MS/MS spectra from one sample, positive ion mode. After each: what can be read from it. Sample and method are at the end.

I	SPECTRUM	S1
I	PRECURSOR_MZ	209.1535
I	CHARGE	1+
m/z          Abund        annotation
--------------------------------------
81.0700      5            C6H9+
83.0493      11           C5H7O+
83.0857      2            C6H11+
85.0285      2            C4H5O2+
93.0699      5            C7H9+
95.0855      7            C7H11+
99.0440      7            C5H7O2+
105.0697     2            C8H9+
107.0855     8            C8H11+
109.1012     18           C8H13+
111.0805     2            C7H11O+ (loss of C6H10O)
111.1168     21           C8H15+ (loss of C5H6O2)
121.1012     8            C9H13+ (loss of C4H8O2)
123.1168     2            C9H15+ (loss of C4H6O2)
125.0961     2            C8H13O+ (loss of C5H8O)
131.0856     3            C10H11+ (loss of C3H10O2)
133.1011     4            C10H13+ (loss of C3H8O2)
135.1167     5            C10H15+ (loss of C3H6O2)
139.0751     3            C8H11O2+ (loss of C5H10)
149.0961     2            C10H13O+ (loss of C3H8O)
149.1326     7            C11H17+ (loss of C2H4O2)
153.0910     2            C9H13O2+ (loss of C4H8)
163.1481     6            C12H19+ (loss of CH2O2)
167.0854     2
173.1327     4            C13H17+ (loss of 2 H2O)
191.1431     5            C13H19O+ (loss of H2O)
191.1795     2
209.1536     100          precursor
END
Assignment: The ion is C13H21O2+. This scan alone may not settle the call. Retention time: 5.8 min.

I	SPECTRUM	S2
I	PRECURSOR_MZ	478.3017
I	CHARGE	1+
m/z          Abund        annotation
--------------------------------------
81.0701      8            C6H9+
83.0857      11           C6H11+
85.0647      7            C5H9O+
93.0699      8            C7H9+
97.0648      8            C6H9O+
97.1012      42           C7H13+
107.0854     25           C8H11+
109.1011     9            C8H13+
111.0441     22           C6H7O2+
111.0805     9            C7H11O+
115.0754     12           C6H11O2+
121.1010     8            C9H13+
125.0962     81           C8H13O+
129.0548     9            C6H9O3+
135.0803     18           C9H11O+
143.0706     11           C7H11O3+
153.0911     15           C9H13O2+
160.0970     14           C7H14NO3+
161.0814     9            C7H13O4+
171.1018     9            C9H15O3+
189.1119     26           C9H17O4+
203.1277     50           C10H19O4+
205.0840     7
227.1278     37           C12H19O4+
259.1543     100          C13H23O5+
301.1650     46           C15H25O6+
443.2650     84           C23H39O8+ (loss of H2O + NH3)
446.3401     17
END
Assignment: Tentative composition C23H44NO9+. Retention time: 5.8 min.

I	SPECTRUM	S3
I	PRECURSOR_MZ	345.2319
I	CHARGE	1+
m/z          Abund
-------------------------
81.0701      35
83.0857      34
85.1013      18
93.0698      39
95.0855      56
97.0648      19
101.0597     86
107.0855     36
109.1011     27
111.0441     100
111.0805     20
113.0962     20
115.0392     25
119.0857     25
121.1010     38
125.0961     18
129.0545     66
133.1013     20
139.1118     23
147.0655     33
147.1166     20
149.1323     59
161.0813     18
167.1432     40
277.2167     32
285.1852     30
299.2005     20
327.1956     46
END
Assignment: Fragments with one fitting formula: 167.1432 C11H19O+, 149.1323 C11H17+, 147.1166 C11H15+, 139.1118 C9H15O+, 133.1013 C10H13+, 129.0545 C6H9O3+, 125.0961 C8H13O+, 121.1010 C9H13+, 119.0857 C9H11+, 115.0392 C5H7O3+, 113.0962 C7H13O+, 111.0805 C7H11O+, 111.0441 C6H7O2+, 109.1011 C8H13+, 107.0855 C8H11+, 101.0597 C5H9O2+, 97.0648 C6H9O+, 95.0855 C7H11+, 93.0698 C7H9+, 85.1013 C6H13+, 83.0857 C6H11+, 81.0701 C6H9+. Formula: undetermined. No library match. Retention time: 5.8 min.

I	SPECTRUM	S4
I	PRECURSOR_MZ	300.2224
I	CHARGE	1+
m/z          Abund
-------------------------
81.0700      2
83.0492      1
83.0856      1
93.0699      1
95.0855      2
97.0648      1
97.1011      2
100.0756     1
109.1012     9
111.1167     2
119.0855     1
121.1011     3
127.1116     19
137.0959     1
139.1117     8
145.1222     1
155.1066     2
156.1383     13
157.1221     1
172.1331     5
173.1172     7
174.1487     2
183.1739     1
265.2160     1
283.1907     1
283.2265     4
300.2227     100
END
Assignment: Fragments with one fitting formula: 100.0756 C5H10NO+, 97.1011 C7H13+, 97.0648 C6H9O+, 95.0855 C7H11+, 93.0699 C7H9+, 81.0700 C6H9+. Formula: undetermined. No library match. Retention time: 5.8 min.

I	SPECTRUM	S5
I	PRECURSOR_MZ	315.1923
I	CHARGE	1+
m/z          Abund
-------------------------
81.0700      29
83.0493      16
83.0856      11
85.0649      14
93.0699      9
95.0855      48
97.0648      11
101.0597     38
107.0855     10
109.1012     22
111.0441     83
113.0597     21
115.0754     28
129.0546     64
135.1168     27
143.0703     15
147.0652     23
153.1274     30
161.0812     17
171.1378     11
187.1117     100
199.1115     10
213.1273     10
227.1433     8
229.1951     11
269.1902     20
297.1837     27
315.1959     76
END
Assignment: Fragments with one fitting formula: 171.1378 C10H19O2+, 161.0812 C7H13O4+, 153.1274 C10H17O+, 147.0652 C6H11O4+, 143.0703 C7H11O3+, 135.1168 C10H15+, 129.0546 C6H9O3+, 115.0754 C6H11O2+, 113.0597 C6H9O2+, 111.0441 C6H7O2+, 109.1012 C8H13+, 107.0855 C8H11+, 101.0597 C5H9O2+, 97.0648 C6H9O+, 95.0855 C7H11+, 93.0699 C7H9+, 85.0649 C5H9O+, 83.0856 C6H11+, 83.0493 C5H7O+, 81.0700 C6H9+. Formula: undetermined. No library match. Retention time: 5.9 min.

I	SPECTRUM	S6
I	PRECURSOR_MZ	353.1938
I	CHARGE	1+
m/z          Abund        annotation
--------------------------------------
81.0701      5            C6H9+
83.0858      3            C6H11+
85.0650      3            C5H9O+
85.1014      6            C6H13+
89.0597      10           C4H9O2+
93.0698      4            C7H9+
95.0854      6            C7H11+
97.0648      3            C6H9O+
107.0853     4            C8H11+
109.0649     3            C7H9O+
109.1012     7            C8H13+
119.0856     3            C9H11+
121.1014     4            C9H13+
123.0804     9            C8H11O+
123.1168     3            C9H15+
125.0961     3            C8H13O+
133.0860     4            C6H13O3+
133.1012     3            C10H13+
147.1169     3            C11H15+
195.1229     5            C8H19O5+
196.1264     4
210.1852     35
227.2119     6
307.1661     3
317.2105     3
335.2581     3
336.2831     9
353.1935     100          precursor
END
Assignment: Likely formula C17H30O6 ([M+Na]+, ion C17H30NaO6+). This ion alone may not settle the call. Retention time: 5.9 min.

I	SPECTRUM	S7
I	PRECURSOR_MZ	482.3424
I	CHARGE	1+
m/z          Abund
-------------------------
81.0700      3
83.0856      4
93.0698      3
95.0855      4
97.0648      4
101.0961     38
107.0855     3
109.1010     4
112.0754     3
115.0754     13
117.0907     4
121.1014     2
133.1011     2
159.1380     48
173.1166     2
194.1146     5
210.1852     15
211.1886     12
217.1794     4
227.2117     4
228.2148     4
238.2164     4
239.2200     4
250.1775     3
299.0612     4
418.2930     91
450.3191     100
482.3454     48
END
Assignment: Fragments with one fitting formula: 159.1380 C9H19O2+, 115.0754 C6H11O2+, 101.0961 C6H13O+. Formula: undetermined. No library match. Retention time: 5.9 min.

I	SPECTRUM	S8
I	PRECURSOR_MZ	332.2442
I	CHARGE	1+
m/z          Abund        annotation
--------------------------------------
81.0700      31           C6H9+
83.0492      16           C5H7O+
85.0648      34           C5H9O+
93.0699      10           C7H9+
95.0492      13           C6H7O+
95.0855      38           C7H11+
97.0648      19           C6H9O+
99.0440      10           C5H7O2+
101.0598     25           C5H9O2+
107.0855     15           C8H11+
109.1010     14           C8H13+
111.0441     82           C6H7O2+
113.0597     82           C6H9O2+
115.0753     35           C6H11O2+
129.0546     65           C6H9O3+
131.0702     22           C6H11O3+
135.1168     66           C10H15+
137.1326     14           C10H17+
143.0702     34           C7H11O3+
147.0653     19           C6H11O4+
153.1274     100          C10H17O+
161.0809     42           C7H13O4+
171.1380     79           C10H19O2+
195.1743     12           C13H23O+
237.1852     27           C15H25O2+ (loss of C2H9NO3)
265.1801     22           C16H25O3+ (loss of CH9NO2)
283.1908     61           C16H27O4+ (loss of CH7NO)
296.3312     19
END
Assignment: Likely formula C17H30O5 ([M+NH4]+, ion C17H34NO5+). Retention time: 5.9 min.

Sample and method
Source given for the study: environmental samples
MS platform: Q Exactive
Preparation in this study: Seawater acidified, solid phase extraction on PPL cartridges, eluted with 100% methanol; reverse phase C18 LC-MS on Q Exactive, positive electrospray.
This injection: material: dissolved organic matter from seawater (PPL extract); method: C18 reverse phase, Q Exactive, positive ESI; extract: solid phase extraction (PPL), methanol
Data set: Lab ETNP 2017 and 2018
